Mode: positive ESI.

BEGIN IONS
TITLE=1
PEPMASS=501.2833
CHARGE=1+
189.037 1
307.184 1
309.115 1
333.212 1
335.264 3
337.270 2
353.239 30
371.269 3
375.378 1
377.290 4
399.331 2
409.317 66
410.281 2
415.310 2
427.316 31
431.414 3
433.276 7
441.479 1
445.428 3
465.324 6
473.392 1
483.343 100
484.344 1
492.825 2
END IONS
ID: Best ion formula, uncertain: C29H41O7+. A better scan would help confirm this. Some main peaks are unassigned, so the spectrum may be mixed. RT = 7.3 min

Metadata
Source given for the study: soil microbial community
Acquired on: LTQ Orbitrap Velos Pro
Preparation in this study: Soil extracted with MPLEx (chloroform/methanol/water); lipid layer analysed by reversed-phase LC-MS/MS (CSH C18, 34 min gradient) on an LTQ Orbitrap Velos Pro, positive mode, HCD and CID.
Treatment: dry soil, no rewetting
Method: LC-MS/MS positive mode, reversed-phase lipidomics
Time: 0 min after wet-up
Material: arid grassland soil
Study: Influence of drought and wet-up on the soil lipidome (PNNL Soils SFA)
